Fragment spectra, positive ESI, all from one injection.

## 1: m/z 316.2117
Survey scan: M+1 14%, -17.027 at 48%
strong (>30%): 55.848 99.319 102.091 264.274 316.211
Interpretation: Tentative composition C16H30NO5+. A better scan would help confirm this. Eluted at 4.0 min. Energy setting: 30.

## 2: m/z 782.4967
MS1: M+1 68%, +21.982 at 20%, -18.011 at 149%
strong (>30%): 184.073 [C5H15NO4P+]
weak (<5%): 184.052
Interpretation: Tentative composition C42H73NO10P+. (p = 0.56). Eluted at 4.0 min. Energy setting: 30.

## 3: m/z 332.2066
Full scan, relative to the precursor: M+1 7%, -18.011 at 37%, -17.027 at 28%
strong (>30%): 113.060 [C6H9O2+] 138.818 166.833 169.086 [C9H13O3+]
Interpretation: Tentative composition C16H30NO6+. (p = 0.51). Eluted at 4.0 min. Energy setting: 30.

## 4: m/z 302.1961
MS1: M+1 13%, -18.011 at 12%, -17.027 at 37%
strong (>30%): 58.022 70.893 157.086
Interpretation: Tentative composition C15H28NO5+. Eluted at 4.0 min. Energy setting: 30.

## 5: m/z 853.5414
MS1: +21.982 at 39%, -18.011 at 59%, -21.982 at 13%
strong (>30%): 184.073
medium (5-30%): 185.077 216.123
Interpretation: Tentative composition C46H79NO11P+. Likely class: Glycerophospholipids. What was isolated is the M+1 isotope of that ion. (p = 0.79). Eluted at 4.0 min. Energy setting: 30.

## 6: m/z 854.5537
strong (>30%): 184.073 [C5H15NO4P+]
medium (5-30%): 185.076 216.123 [C10H18NO4+]
Interpretation: Tentative composition C46H81NO11P+. (p = 0.72) The spectrum may be mixed. Eluted at 4.0 min. Energy setting: 30.

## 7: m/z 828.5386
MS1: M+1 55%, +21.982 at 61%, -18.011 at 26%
strong (>30%): 184.073 [C5H15NO4P+]
Interpretation: [M+H]+ of C44H78NO11P; a weak lead is CCCCCC=CCC1C(=CC2OC2CCCC(=O)OC(COC(=O)CCCCCCCCCCCCCCC)COP(=O)([O-])OCC[N+](C)(C)C)C(=O)CC1O or something close to it. Likely class: Glycerophospholipids. (p = 0.50). Eluted at 4.0 min. Energy setting: 30.
Structure candidates for C44H78NO11P [M+H]+, most likely first: 0.41 CCCCCC=CCC1C(=CC2OC2CCCC(=O)OC(COC(=O)CCCCCCCCCCCCCCC)COP(=O)([O-])OCC[N+](C)(C)C)C(=O)CC1O; 0.03 CCCCCCC=CCCCCCCCC(=O)OCC(COP(=O)([O-])OCC[N+](C)(C)C)OC(=O)CCCC=CCC1C(=O)CC(O)C1C=CC(O)CCCCC; 0.56 something else

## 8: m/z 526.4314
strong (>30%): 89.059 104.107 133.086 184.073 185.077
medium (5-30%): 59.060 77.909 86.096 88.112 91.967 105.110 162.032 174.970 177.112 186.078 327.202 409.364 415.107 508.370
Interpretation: By mass alone: 133.086 C6H13O3+, 104.107 C5H14NO+, 89.059 C4H9O2+, 88.112 C5H14N+, 86.096 C5H12N+, 59.060 C2H7N2+. Often a marker: 133.086 (polyethylene glycol unit), 104.107 (choline), 89.059 (polyethylene glycol unit); isomers are possible. Formula: undetermined. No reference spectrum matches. The spectrum may be mixed. Eluted at 4.0 min. Energy setting: 30.

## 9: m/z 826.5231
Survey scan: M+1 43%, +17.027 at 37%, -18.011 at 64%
strong (>30%): 184.073 [C5H15NO4P+]
weak (<5%): 826.519 [C44H77NO11P+ (precursor)]
Interpretation: Tentative composition C44H77NO11P+. (p = 0.57). Eluted at 4.0 min. Energy setting: 30.

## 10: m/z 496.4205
strong (>30%): 88.112 89.060 104.107 133.086 283.175 [C12H27O7+]
medium (5-30%): 59.060 74.097 117.072 118.090 177.112
Interpretation: Tentative composition C26H58NO7+. (p = 0.68) The spectrum may be mixed. Eluted at 4.0 min. Energy setting: 30.

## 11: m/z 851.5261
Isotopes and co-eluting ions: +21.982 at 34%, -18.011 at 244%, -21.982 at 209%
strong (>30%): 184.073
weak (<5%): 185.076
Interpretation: Tentative composition C46H77NO11P+. What was isolated is the M+1 isotope of that ion. (p = 0.81). Eluted at 4.0 min. Energy setting: 30.

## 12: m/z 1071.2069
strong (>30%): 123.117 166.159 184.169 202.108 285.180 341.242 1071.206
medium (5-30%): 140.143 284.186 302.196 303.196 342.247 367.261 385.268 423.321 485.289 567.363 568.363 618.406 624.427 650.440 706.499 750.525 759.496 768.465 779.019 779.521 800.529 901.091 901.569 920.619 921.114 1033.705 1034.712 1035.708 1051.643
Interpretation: By mass alone: 166.159 C11H20N+, 140.143 C9H18N+, 123.117 C9H15+. Formula: undetermined. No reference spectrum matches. The spectrum may be mixed. Eluted at 4.0 min. Energy setting: 30.

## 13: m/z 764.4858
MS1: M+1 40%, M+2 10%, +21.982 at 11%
strong (>30%): 184.073 [C5H15NO4P+]
Interpretation: Tentative composition C42H71NO9P+. Another ion of the same compound would help confirm this. (p = 0.62). Eluted at 4.0 min. Energy setting: 30.

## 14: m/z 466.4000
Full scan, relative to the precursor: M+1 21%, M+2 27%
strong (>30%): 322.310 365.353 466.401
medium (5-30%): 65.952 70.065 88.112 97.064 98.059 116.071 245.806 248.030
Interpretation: By mass alone: 116.071 C5H10NO2+, 98.059 C5H8NO+, 97.064 C6H9O+, 88.112 C5H14N+, 70.065 C4H8N+. Often a marker: 70.065 (proline immonium); isomers are possible. Formula: undetermined. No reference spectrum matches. Eluted at 4.0 min. Energy setting: 30.

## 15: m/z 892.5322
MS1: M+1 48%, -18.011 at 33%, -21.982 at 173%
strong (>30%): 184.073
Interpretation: Tentative composition C46H80NNaO12P+. Another ion of the same compound would help confirm this. (p = 0.66). Eluted at 4.0 min. Energy setting: 30.

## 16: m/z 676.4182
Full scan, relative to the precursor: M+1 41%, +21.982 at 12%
strong (>30%): 184.073 [C5H15NO4P+]
Interpretation: Likely the lipid PC 26:3;O2 (C34H62NO10P, [M+H]+). (p = 0.87). Eluted at 4.0 min. Energy setting: 30.

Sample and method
Organism or sample type: Caenorhabditis elegans
MS platform: Thermo Orbitrap ID-X Tribrid
Material: whole worms (day 1 adults)
Medium: NGM plates with OP50, 51 mM NaCl
Method: positive mode lipidomics, C18
Genotype: wild type
Time: day 1 adult
Sample: sample source: C.Elegans tissue
Dataset: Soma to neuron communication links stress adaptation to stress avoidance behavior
